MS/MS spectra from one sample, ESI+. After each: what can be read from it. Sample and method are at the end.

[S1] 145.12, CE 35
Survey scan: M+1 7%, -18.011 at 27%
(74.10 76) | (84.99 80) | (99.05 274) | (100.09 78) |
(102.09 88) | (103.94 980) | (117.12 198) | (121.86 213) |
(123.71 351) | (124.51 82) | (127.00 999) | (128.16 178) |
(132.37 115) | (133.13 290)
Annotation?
Tentative composition C8H17O2+. The call may need more than this one scan. RT = 1362 s

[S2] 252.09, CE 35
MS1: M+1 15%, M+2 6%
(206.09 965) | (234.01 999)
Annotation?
Tentative composition C12H14NO5+. The call may need more than this one scan. RT = 1366 s

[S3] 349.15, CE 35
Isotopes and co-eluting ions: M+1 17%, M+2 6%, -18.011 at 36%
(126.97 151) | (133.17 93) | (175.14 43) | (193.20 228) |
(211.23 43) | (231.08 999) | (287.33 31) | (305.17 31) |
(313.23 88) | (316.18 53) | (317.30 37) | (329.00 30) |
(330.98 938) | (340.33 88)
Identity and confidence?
Tentative composition C15H25O9+. The call may need more than this one scan. RT = 1369 s

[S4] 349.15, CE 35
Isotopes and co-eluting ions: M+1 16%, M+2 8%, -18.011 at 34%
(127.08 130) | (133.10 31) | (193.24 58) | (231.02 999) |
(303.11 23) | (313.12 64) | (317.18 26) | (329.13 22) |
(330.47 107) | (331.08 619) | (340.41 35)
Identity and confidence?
Tentative composition C15H25O9+. The call may need more than this one scan. RT = 1370 s

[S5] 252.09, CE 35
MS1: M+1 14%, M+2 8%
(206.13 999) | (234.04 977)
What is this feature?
Tentative composition C12H14NO5+. The call may need more than this one scan. RT = 1370 s

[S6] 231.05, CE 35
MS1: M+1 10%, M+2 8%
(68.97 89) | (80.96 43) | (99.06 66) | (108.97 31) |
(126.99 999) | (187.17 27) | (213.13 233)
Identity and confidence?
Tentative composition C9H11O7+. The call may need more than this one scan. RT = 1372 s

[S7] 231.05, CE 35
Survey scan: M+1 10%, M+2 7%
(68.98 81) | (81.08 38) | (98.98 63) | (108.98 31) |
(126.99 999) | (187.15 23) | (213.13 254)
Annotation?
Tentative composition C9H11O7+. The call may need more than this one scan. Estimated probability 0.83. RT = 1375 s.
Structure candidates, most likely first: O=C(O)CC(=O)OCC1OC(O)C(O)C(O)C1O as [M+H-2H2O]+ 0.30; O=C1CC(=O)OC2C(O)C(O)OC(CO1)C2O as [M+H-H2O]+ 0.07; O=C(O)CC(=O)OC1C(O)C(O)OC(CO)C1O as [M+H-2H2O]+ 0.05; none of these 0.58

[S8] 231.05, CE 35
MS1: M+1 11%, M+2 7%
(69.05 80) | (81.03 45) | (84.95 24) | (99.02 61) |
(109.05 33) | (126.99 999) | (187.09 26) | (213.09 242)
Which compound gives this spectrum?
Tentative composition C9H11O7+. The call may need more than this one scan. RT = 1377 s

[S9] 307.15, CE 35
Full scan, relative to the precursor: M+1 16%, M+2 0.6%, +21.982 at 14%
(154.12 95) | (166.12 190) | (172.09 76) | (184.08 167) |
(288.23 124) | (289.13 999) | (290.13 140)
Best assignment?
Tentative composition C17H23O5+. The call may need more than this one scan. RT = 1412 s

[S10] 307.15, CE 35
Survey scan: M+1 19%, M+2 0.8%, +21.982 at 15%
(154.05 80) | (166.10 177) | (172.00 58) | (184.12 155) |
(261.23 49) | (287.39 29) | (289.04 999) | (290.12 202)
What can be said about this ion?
Tentative composition C17H23O5+. The call may need more than this one scan. RT = 1416 s

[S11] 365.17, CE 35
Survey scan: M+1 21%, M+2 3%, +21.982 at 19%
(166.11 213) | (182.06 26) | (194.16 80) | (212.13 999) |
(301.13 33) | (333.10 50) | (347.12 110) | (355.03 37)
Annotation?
Tentative composition C18H25N2O6+. The call may need more than this one scan. Estimated probability 0.51. RT = 1419 s

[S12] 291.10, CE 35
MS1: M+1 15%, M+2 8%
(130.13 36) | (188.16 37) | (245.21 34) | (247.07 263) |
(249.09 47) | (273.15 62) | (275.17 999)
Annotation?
Tentative composition C14H15N2O5+. The call may need more than this one scan. RT = 1427 s

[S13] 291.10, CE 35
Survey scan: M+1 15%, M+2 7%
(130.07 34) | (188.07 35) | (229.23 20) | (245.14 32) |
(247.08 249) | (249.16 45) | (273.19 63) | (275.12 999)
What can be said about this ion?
Tentative composition C14H15N2O5+. The call may need more than this one scan. RT = 1429 s

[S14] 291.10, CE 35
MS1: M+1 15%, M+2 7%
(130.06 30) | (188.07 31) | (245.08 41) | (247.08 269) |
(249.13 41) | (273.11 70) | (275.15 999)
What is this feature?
Tentative composition C14H15N2O5+. The call may need more than this one scan. RT = 1430 s

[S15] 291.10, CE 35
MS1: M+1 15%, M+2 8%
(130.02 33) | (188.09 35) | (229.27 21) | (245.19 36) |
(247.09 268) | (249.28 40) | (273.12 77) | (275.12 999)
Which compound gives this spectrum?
Tentative composition C14H15N2O5+. The call may need more than this one scan. RT = 1432 s

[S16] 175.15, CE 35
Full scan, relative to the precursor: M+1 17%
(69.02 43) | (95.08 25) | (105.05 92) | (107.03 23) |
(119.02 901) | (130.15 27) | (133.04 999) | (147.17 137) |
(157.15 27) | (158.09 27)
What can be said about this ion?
Tentative composition C13H19+. The call may need more than this one scan. RT = 1441 s

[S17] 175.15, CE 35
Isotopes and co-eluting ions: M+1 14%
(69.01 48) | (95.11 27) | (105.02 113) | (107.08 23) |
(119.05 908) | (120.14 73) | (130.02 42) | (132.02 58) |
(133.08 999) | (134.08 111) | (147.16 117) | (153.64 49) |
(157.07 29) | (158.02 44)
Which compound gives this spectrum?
Tentative composition C13H19+. The call may need more than this one scan. RT = 1442 s

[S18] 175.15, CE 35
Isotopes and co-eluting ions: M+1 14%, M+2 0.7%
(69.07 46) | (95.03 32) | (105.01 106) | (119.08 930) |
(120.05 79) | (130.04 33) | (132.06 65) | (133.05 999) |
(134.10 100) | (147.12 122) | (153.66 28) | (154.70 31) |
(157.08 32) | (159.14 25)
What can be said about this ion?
Tentative composition C13H19+. The call may need more than this one scan. RT = 1444 s

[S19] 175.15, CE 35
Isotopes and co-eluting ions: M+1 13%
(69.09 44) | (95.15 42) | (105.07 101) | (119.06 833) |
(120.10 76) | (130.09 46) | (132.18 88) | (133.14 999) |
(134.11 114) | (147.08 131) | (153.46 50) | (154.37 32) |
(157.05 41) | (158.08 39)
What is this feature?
Tentative composition C13H19+. The call may need more than this one scan. RT = 1446 s

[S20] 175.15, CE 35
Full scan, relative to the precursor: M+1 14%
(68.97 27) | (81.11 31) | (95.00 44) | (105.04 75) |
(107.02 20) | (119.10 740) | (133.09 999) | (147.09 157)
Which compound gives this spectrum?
Tentative composition C13H19+. The call may need more than this one scan. RT = 1449 s

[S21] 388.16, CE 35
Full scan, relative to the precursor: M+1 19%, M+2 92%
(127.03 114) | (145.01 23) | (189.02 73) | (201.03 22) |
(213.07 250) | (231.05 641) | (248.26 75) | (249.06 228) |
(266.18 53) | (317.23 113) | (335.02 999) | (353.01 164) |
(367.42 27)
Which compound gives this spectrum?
Tentative composition C17H26NO9+. The call may need more than this one scan. RT = 1452 s

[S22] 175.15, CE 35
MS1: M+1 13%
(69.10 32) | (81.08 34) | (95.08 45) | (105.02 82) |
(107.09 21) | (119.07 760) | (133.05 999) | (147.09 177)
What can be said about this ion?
Tentative composition C13H19+. The call may need more than this one scan. RT = 1453 s

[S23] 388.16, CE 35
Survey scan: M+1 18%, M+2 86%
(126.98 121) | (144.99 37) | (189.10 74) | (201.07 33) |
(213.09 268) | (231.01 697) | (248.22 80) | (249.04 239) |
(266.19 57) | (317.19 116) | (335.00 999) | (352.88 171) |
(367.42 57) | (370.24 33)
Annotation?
Tentative composition C17H26NO9+. The call may need more than this one scan. RT = 1454 s

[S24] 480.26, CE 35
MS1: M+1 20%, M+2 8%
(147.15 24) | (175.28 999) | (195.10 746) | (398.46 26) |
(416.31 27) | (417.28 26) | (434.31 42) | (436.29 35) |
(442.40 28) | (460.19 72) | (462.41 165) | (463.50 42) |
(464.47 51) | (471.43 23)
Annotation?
Tentative composition C25H38NO8+. The call may need more than this one scan. RT = 1457 s

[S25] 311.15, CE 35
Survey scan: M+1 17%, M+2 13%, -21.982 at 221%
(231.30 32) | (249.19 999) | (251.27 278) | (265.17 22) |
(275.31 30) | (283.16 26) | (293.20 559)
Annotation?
Tentative composition C16H23O6+. The call may need more than this one scan. RT = 1460 s

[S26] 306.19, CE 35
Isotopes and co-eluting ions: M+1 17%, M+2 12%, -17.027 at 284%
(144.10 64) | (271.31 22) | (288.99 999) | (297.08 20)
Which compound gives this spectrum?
Tentative composition C14H28NO6+. The call may need more than this one scan. RT = 1461 s

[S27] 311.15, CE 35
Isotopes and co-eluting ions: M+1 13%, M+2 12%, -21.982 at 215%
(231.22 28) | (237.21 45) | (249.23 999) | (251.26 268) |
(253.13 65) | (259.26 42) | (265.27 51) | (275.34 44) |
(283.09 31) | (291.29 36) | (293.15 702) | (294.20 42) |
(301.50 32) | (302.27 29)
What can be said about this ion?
Tentative composition C14H24NaO6+. The call may need more than this one scan. RT = 1462 s

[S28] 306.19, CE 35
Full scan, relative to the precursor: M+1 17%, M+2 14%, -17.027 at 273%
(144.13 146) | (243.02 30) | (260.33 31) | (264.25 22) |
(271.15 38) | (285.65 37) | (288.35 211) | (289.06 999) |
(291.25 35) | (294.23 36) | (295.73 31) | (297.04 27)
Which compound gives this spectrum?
Tentative composition C14H28NO6+. The call may need more than this one scan. RT = 1463 s

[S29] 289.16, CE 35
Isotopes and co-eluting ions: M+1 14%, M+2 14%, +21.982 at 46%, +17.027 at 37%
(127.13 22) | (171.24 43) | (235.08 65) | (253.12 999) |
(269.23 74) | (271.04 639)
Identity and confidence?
Tentative composition C10H21N6O4+. The call may need more than this one scan. RT = 1465 s

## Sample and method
Listed for the study as a whole: Medicago truncatula, blank sample
Acquired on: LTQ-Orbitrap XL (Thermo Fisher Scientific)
This injection: cultivar: Jemalong A17; treatment: 18O-labeled; tissue: shoot
Project: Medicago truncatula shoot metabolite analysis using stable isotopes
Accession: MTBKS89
